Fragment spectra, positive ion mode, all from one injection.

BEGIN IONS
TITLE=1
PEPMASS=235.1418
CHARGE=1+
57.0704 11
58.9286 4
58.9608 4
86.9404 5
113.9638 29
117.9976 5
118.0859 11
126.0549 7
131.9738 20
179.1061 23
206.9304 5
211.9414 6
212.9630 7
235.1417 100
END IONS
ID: By mass alone: 126.0549 C6H8NO2+, 118.0859 C5H12NO2+, 57.0704 C4H9+. Formula: undetermined. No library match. Observed at 71 s.

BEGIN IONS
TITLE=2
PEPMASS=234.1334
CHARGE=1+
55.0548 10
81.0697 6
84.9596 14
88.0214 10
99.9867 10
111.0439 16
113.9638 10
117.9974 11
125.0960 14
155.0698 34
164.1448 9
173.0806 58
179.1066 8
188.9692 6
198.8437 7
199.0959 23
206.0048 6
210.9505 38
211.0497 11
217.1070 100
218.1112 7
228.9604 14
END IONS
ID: Tentatively Lactone G (AA-DEG), O=C1CCCCC(=O)OCCOCCO1 (C10H16O5, [M+NH4]+). Observed at 164 s.
Peak formulas, by exact mass: m/z 217.1070 C10H17O5+ (loss of NH3); m/z 199.0959 C10H15O4+ (loss of H2O + NH3); m/z 173.0806 C8H13O4+ (loss of C2H7NO); m/z 155.0698 C8H11O3+ (loss of C2H9NO2); m/z 125.0960 C8H13O+; m/z 111.0439 C6H7O2+; m/z 81.0697 C6H9+; m/z 55.0548 C4H7+
Candidates for C10H16O5 [M+NH4]+, with the chance of each: 59% Lactone G (AA-DEG), O=C1CCCCC(=O)OCCOCCO1; 41% not listed

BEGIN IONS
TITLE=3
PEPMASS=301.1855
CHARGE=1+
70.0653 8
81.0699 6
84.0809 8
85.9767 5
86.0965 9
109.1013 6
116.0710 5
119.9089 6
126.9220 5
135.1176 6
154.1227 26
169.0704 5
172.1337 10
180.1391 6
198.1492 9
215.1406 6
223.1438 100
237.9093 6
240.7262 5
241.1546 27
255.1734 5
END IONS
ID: By mass alone: 172.1337 C9H18NO2+, 154.1227 C9H16NO+, 116.0710 C5H10NO2+, 86.0965 C5H12N+, 84.0809 C5H10N+, 81.0699 C6H9+, 70.0653 C4H8N+. Formula: undetermined. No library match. Observed at 181 s.

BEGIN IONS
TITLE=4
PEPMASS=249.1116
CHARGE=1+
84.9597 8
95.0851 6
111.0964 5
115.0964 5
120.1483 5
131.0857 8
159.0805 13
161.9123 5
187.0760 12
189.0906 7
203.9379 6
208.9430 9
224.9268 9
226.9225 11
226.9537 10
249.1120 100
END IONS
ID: Tentative composition C14H17O4+. Observed at 182 s.

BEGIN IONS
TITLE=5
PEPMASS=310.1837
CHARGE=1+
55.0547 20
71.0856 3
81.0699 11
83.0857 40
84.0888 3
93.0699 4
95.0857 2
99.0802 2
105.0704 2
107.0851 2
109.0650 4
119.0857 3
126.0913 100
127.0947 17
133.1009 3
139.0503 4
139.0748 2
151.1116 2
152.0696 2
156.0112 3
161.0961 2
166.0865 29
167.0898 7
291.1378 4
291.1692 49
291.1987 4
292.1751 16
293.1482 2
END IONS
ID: By mass alone: 166.0865 C9H12NO2+, 126.0913 C7H12NO+, 83.0857 C6H11+, 81.0699 C6H9+, 55.0547 C4H7+. Formula: undetermined. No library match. Observed at 188 s.

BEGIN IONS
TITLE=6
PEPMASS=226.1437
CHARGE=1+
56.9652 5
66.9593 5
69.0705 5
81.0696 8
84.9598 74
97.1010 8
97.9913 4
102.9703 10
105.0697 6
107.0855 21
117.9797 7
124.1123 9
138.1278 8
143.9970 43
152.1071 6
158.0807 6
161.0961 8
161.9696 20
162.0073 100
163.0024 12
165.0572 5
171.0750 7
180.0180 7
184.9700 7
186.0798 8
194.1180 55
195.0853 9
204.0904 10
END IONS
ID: Tentative composition C12H20NO3+. Some main peaks are unassigned, so the spectrum may be mixed. Observed at 198 s.

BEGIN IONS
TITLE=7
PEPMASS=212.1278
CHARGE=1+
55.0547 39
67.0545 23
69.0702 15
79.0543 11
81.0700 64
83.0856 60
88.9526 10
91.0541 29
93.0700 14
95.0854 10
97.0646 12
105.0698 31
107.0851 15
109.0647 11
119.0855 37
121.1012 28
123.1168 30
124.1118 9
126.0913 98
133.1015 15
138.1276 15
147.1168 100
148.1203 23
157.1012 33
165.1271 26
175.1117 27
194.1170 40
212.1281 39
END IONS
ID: Composition C11H18NO3+; not identified further. Observed at 202 s.
Peak formulas, by exact mass: m/z 212.1281 C11H18NO3+ precursor; m/z 194.1170 C11H16NO2+ (loss of H2O); m/z 138.1276 C9H16N+ (loss of C2H2O3); m/z 133.1015 C10H13+ (loss of CH5NO3); m/z 126.0913 C7H12NO+ (loss of C4H6O2); m/z 124.1118 C8H14N+ (loss of C3H4O3); m/z 123.1168 C9H15+ (loss of C2H3NO3); m/z 121.1012 C9H13+ (loss of C2H5NO3); m/z 119.0855 C9H11+ (loss of C2H7NO3); m/z 109.0647 C7H9O+; m/z 107.0851 C8H11+; m/z 105.0698 C8H9+; m/z 97.0646 C6H9O+; m/z 95.0854 C7H11+; m/z 93.0700 C7H9+; m/z 91.0541 C7H7+; m/z 83.0856 C6H11+; m/z 81.0700 C6H9+; m/z 79.0543 C6H7+; m/z 69.0702 C5H9+; m/z 67.0545 C5H7+; m/z 55.0547 C4H7+

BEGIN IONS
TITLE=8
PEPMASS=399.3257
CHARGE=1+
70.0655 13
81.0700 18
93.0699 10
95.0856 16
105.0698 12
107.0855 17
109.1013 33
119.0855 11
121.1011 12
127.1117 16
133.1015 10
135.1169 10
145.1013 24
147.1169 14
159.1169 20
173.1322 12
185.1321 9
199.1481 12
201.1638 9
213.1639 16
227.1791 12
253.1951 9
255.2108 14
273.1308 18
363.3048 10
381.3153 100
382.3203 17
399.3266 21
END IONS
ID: Mass differences fit H2O to 381.3153. By mass alone: 173.1322 C13H17+, 159.1169 C12H15+, 147.1169 C11H15+, 145.1013 C11H13+, 135.1169 C10H15+, 133.1015 C10H13+, 127.1117 C8H15O+, 121.1011 C9H13+, 119.0855 C9H11+, 109.1013 C8H13+, 107.0855 C8H11+, 105.0698 C8H9+, 95.0856 C7H11+, 93.0699 C7H9+, 81.0700 C6H9+, 70.0655 C4H8N+. Formula: undetermined. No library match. Observed at 269 s.

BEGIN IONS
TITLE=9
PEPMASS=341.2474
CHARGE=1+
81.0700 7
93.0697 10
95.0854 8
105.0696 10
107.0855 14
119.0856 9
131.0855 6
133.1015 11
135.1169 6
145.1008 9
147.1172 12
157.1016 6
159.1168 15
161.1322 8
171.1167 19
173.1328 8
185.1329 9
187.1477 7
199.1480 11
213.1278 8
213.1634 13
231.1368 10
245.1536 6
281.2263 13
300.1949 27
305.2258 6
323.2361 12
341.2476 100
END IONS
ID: Composition C23H33O2+; not identified further. Likely class: Steroids and steroid derivatives. Observed at 276 s.
Peak formulas, by exact mass: m/z 341.2476 C23H33O2+ precursor; m/z 323.2361 C23H31O+ (loss of H2O); m/z 305.2258 C23H29+ (loss of 2 H2O); m/z 281.2263 C21H29+ (loss of C2H4O2); m/z 245.1536 C16H21O2+ (loss of C7H12); m/z 213.1634 C16H21+; m/z 213.1278 C15H17O+; m/z 199.1480 C15H19+; m/z 187.1477 C14H19+; m/z 185.1329 C14H17+; m/z 173.1328 C13H17+; m/z 171.1167 C13H15+; m/z 161.1322 C12H17+; m/z 159.1168 C12H15+; m/z 157.1016 C12H13+; m/z 147.1172 C11H15+; m/z 145.1008 C11H13+; m/z 135.1169 C10H15+; m/z 133.1015 C10H13+; m/z 131.0855 C10H11+; m/z 119.0856 C9H11+; m/z 107.0855 C8H11+; m/z 105.0696 C8H9+; m/z 95.0854 C7H11+; m/z 93.0697 C7H9+; m/z 81.0700 C6H9+

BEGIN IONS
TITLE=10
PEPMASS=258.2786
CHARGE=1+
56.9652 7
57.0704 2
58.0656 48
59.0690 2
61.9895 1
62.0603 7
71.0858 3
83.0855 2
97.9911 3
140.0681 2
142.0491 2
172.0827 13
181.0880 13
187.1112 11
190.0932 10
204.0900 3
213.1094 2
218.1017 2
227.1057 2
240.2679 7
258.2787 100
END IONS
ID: Tentative composition C16H36NO+. Observed at 361 s.
Peak formulas, by exact mass: m/z 258.2787 C16H36NO+ precursor; m/z 240.2679 C16H34N+ (loss of H2O); m/z 83.0855 C6H11+; m/z 71.0858 C5H11+; m/z 62.0603 C2H8NO+; m/z 58.0656 C3H8N+; m/z 57.0704 C4H9+

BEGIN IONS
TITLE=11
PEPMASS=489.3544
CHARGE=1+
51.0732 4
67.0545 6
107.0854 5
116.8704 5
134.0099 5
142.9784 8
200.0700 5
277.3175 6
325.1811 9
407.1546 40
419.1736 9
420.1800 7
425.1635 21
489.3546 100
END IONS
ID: By mass alone: 107.0854 C8H11+, 67.0545 C5H7+. Formula: undetermined. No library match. Observed at 362 s.

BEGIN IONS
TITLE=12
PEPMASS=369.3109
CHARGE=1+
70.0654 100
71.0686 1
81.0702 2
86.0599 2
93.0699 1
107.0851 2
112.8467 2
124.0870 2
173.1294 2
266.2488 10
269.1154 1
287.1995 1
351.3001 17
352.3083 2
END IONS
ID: Composition C21H41N2O3+; not identified further. Likely class: Carboxylic acids and derivatives. Observed at 378 s.
Peak formulas, by exact mass: m/z 351.3001 C21H39N2O2+ (loss of H2O); m/z 70.0654 C4H8N+

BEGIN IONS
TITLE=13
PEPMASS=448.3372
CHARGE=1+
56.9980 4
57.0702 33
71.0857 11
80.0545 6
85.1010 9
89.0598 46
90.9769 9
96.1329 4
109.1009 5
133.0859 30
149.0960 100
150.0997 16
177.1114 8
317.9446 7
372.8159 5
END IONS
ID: By mass alone: 149.0960 C10H13O+, 133.0859 C6H13O3+, 89.0598 C4H9O2+, 85.1010 C6H13+, 71.0857 C5H11+, 57.0702 C4H9+. Often a marker: 133.0859 (polyethylene glycol unit), 89.0598 (polyethylene glycol unit); isomers are possible. Candidate ion formulas, none certain: C22H46N3O6+, score 0.10. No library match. Observed at 416 s.

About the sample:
Organism or sample type: Mus musculus
Instrument: Q Exactive
Preparation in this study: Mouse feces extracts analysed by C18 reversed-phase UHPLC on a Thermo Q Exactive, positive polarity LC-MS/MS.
Run details: material: feces; genotype: wild type; medium: high-fat diet
Project: SEED - Fpr1
Tags: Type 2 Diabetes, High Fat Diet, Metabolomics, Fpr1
